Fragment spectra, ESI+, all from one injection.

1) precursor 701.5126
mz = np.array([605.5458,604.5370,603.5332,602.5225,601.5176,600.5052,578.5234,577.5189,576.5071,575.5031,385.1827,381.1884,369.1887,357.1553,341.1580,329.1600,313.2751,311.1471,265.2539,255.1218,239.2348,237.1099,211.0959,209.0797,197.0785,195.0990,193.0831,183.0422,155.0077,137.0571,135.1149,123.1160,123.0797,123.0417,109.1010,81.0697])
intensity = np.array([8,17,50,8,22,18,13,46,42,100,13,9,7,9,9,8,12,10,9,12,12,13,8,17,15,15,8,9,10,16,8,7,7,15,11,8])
Neutral losses: H3PO4 to 603.5332. Assigned ions: 603.5332 C39H71O4+, 575.5031 C37H67O4+. Tentatively CCCCCC=CCC=CCCCCCCCC(=O)OCC(COP(=O)(O)OCC)OC(=O)CCCCCCCCCCCCCCC or a related isomer (C39H73O8P, [M+H]+). Likely class: Glycerophospholipids. Confidence 0.52. RT = 617 s.
Chance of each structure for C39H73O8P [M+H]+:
- 30% 1-palmitoyl-2-linoleoyl-glycero-3-phosphoethanol, CCCCCC=CCC=CCCCCCCCC(=O)OC(COC(=O)CCCCCCCCCCCCCCC)COP(=O)(O)OCC
- 8% CCCCCC=CCC=CCCCCCCCC(=O)OCC(COP(=O)(O)OCC)OC(=O)CCCCCCCCCCCCCCC
- 5% CCCCCCCC=CCCCCCCCC(=O)OCC(COP(=O)(O)OCC)OC(=O)CCCCCCCC=CCCCCCCC
- 4% CCCCCCC=CCC=CCCCCCCCC(=O)OC(COC(=O)CCCCCCCCCCCCCC)COP(=O)(O)OCC
- 4% CCCC=CCCCCCCCC(=O)OCC(COP(=O)(O)OCC)OC(=O)CCCCCCCCCC=CCCCCCCCCC
- 49% other

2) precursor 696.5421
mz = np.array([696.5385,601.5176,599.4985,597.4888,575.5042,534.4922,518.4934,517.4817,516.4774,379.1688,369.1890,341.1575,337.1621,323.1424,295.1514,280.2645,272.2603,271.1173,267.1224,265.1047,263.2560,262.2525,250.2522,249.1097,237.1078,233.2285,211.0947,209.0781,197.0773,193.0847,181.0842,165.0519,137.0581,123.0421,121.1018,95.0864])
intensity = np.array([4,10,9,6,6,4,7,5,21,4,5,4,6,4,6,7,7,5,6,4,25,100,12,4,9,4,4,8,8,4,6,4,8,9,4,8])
Neutral losses: C6H12O6 to 516.4774. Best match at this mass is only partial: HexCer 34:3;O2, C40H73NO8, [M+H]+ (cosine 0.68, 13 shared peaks). RT = 594 s

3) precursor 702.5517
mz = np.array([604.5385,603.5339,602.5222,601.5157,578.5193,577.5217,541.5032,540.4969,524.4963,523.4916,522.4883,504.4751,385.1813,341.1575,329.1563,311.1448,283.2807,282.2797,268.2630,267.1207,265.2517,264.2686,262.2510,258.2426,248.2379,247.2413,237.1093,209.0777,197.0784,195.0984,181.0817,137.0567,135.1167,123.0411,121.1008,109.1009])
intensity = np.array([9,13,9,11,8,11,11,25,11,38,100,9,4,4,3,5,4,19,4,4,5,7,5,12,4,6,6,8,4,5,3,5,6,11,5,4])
Neutral losses: C6H10O5 to 540.4969, C6H12O6 to 522.4883. Fragments: 540.4969 C33H66NO4+, 522.4883 C33H64NO3+, 282.2797 C18H36NO+. A weak lead: HexCer 33:1;O3, C39H75NO9, [M+H]+. Confidence 0.54. RT = 583 s

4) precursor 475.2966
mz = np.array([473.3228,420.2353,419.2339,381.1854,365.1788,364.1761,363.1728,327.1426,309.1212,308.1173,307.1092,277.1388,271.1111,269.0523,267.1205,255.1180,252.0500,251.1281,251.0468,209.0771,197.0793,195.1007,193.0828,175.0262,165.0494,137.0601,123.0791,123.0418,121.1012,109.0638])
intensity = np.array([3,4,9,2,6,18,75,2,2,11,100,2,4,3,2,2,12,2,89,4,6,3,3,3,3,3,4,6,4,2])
Fragments: 307.1092 C16H20O4P+, 251.0468 C12H12O4P+. Likely formula C28H43O4P ([M+H]+, ion C28H44O4P+). Likely class: Organic phosphoric acids and derivatives. Confidence 0.88. RT = 498 s.
Chance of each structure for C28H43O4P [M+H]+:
- 30% bis(2,4-ditert-butylphenyl) hydrogen phosphate, CC(C)(C)c1ccc(OP(=O)(O)Oc2ccc(C(C)(C)C)cc2C(C)(C)C)c(C(C)(C)C)c1
- 7% bis(2,6-ditert-butylphenyl) hydrogen phosphate, CC(C)(C)c1cccc(C(C)(C)C)c1OP(=O)(O)Oc1c(C(C)(C)C)cccc1C(C)(C)C
- 4% CC(C)(C)CC(C)(C)c1ccc(OP(=O)(O)Oc2ccc(C(C)(C)CC(C)(C)C)cc2)cc1
- 3% bis(3,5-ditert-butylphenyl) hydrogen phosphate, CC(C)(C)c1cc(OP(=O)(O)Oc2cc(C(C)(C)C)cc(C(C)(C)C)c2)cc(C(C)(C)C)c1
- 56% other

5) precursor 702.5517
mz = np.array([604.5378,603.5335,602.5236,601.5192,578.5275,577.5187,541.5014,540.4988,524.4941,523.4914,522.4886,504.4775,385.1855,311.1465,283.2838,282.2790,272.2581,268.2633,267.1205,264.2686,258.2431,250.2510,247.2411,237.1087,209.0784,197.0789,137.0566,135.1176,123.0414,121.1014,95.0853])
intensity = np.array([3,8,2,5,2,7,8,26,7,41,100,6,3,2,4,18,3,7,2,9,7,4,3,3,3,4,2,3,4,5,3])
Neutral losses: C6H10O5 to 540.4988, C6H12O6 to 522.4886. A weak lead: HexCer 33:1;O3, C39H75NO9, [M+H]+. Confidence 0.56. RT = 586 s

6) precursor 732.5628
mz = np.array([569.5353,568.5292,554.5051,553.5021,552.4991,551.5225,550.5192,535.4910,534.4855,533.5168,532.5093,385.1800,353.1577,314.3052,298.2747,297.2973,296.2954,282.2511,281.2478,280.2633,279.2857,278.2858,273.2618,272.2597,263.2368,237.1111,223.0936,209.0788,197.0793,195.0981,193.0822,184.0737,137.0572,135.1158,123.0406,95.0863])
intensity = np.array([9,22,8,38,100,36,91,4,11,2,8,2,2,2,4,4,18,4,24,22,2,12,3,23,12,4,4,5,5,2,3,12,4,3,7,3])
Neutral losses: C6H12O6 to 552.4991. Likely the lipid HexCer 34:1;O4 (C40H77NO10, [M+H]+). Confidence 0.74. RT = 610 s

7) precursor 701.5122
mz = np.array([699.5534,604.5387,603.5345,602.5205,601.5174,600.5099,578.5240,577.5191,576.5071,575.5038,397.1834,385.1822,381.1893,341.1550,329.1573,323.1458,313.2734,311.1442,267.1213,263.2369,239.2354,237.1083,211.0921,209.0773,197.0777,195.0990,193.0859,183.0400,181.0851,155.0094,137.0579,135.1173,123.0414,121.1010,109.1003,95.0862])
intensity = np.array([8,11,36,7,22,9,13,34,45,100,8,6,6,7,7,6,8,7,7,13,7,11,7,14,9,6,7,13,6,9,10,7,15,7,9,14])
Neutral losses: H3PO4 to 603.5345. Tentatively CCCCCC=CCC=CCCCCCCCC(=O)OCC(COP(=O)(O)OCC)OC(=O)CCCCCCCCCCCCCCC or a related isomer (C39H73O8P, [M+H]+). Confidence 0.52. RT = 619 s.
Chance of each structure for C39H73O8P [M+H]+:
- 30% 1-palmitoyl-2-linoleoyl-glycero-3-phosphoethanol, CCCCCC=CCC=CCCCCCCCC(=O)OC(COC(=O)CCCCCCCCCCCCCCC)COP(=O)(O)OCC
- 8% CCCCCC=CCC=CCCCCCCCC(=O)OCC(COP(=O)(O)OCC)OC(=O)CCCCCCCCCCCCCCC
- 5% CCCCCCCC=CCCCCCCCC(=O)OCC(COP(=O)(O)OCC)OC(=O)CCCCCCCC=CCCCCCCC
- 4% CCCCCCC=CCC=CCCCCCCCC(=O)OC(COC(=O)CCCCCCCCCCCCCC)COP(=O)(O)OCC
- 4% CCCC=CCCCCCCCC(=O)OCC(COP(=O)(O)OCC)OC(=O)CCCCCCCCCC=CCCCCCCCCC
- 49% other

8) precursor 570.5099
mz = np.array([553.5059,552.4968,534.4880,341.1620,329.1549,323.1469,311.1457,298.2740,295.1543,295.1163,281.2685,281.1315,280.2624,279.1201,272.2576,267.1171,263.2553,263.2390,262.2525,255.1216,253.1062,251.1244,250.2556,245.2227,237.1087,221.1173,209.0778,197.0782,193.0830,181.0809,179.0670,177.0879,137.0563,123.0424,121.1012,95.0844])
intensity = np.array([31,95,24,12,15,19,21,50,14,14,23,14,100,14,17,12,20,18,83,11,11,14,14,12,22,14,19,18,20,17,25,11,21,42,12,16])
Neutral losses: H2O to 552.4968, 2 H2O to 534.4880. Likely formula C34H67NO5 ([M+H]+, ion C34H68NO5+). RT = 570 s

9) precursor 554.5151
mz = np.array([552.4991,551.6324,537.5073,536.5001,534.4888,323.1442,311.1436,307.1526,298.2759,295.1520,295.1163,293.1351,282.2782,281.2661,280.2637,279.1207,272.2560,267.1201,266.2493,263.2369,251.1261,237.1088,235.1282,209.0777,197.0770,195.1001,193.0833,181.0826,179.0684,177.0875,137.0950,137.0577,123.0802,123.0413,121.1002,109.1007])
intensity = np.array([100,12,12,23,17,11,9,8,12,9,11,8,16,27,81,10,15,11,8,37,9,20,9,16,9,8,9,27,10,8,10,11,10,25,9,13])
Ion formula probably C34H68NO4+. RT = 605 s

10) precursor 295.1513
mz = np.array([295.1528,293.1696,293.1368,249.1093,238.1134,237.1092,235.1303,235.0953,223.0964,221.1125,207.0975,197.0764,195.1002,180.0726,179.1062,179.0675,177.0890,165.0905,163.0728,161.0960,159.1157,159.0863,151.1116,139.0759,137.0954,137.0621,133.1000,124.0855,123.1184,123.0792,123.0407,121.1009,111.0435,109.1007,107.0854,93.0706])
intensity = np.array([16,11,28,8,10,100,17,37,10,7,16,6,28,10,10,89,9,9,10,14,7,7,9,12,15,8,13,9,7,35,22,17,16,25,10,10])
Neutral losses: C2H4O2 to 235.1303. Tentatively Puromycin aminonucleoside, CN(C)c1ncnc2c1ncn2C1OC(CO)C(N)C1O (C12H18N6O3, [M+H]+). This spectrum alone may not be enough to confirm it. Confidence 0.52. RT = 613 s.
Chance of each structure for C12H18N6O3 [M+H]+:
- 52% Puromycin aminonucleoside, CN(C)c1ncnc2c1ncn2C1OC(CO)C(N)C1O
- 3% CN(C)c1ncnc2c1ncn2C1OC(CO)C(O)C1N
- 45% other

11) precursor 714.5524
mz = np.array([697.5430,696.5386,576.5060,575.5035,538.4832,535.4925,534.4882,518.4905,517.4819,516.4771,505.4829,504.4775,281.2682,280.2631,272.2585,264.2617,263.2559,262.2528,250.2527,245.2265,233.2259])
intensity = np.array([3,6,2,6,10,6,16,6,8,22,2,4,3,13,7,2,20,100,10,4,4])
Neutral losses: C6H12O6 to 534.4882. A weak lead: HexCer 34:2;O3, C40H75NO9, [M+H]+. Confidence 0.53. RT = 589 s

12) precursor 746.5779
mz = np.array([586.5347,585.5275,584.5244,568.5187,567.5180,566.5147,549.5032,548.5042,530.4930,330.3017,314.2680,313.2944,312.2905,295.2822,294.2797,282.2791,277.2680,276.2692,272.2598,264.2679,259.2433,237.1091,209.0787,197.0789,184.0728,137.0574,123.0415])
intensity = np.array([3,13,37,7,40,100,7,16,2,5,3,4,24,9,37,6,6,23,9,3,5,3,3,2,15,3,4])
Neutral losses: C6H10O5 to 584.5244, C6H12O6 to 566.5147. Fragments: 584.5244 C35H70NO5+, 566.5147 C35H68NO4+. A weak lead: HexCer 35:1;O4, C41H79NO10, [M+H]+. Confidence 0.53. RT = 582 s

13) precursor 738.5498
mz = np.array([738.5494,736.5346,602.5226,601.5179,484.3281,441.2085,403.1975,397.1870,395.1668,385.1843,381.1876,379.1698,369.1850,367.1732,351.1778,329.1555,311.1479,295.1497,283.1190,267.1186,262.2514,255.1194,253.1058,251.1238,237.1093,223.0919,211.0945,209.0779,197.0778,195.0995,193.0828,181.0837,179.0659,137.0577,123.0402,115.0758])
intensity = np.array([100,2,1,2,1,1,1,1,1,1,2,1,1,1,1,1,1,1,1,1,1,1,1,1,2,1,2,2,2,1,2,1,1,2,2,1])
Composition C40H77NNaO9+; not identified further. Another ion of the same compound would help confirm this. Confidence 0.97. RT = 601 s

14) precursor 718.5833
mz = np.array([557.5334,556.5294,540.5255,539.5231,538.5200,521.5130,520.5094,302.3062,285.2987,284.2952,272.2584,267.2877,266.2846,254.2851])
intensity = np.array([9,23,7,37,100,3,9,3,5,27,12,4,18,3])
Neutral losses: C6H10O5 to 556.5294, C6H12O6 to 538.5200. Peaks explained: 556.5294 C34H70NO4+, 538.5200 C34H68NO3+, 520.5094 C34H66NO2+, 284.2952 C18H38NO+, 272.2584 C16H34NO2+, 266.2846 C18H36N+. Likely the lipid HexCer 34:0;O3 (C40H79NO9, [M+H]+). Confidence 0.77. RT = 622 s

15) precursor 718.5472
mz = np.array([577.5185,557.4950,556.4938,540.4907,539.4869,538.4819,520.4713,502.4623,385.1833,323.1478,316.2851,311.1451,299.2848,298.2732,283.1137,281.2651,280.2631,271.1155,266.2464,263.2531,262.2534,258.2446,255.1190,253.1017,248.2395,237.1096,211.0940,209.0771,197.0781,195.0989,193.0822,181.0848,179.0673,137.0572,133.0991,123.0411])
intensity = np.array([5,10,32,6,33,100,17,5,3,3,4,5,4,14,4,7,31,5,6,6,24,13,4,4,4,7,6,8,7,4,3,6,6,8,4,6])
Neutral losses: C6H10O5 to 556.4938, C6H12O6 to 538.4819. A weak lead: HexCer 33:1;O4, C39H75NO10, [M+H]+. Confidence 0.59. RT = 553 s

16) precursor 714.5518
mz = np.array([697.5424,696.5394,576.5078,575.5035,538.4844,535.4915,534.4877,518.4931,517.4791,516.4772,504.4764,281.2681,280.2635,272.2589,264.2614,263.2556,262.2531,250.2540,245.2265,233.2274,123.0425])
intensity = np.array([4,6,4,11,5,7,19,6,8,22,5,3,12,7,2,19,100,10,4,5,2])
Neutral losses: C6H12O6 to 534.4877. A weak lead: HexCer 34:2;O3, C40H75NO9, [M+H]+. Confidence 0.53. RT = 588 s

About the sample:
Organism listed for the study: Homo sapiens
MS platform: maXis
Sample metadata: extract: ethanol; method: C18 RP-UHPLC, positive polarity, Bruker maXis Impact; material: white.onions
Dataset: CIAO C18-LC-MS/MS Positive Polarity
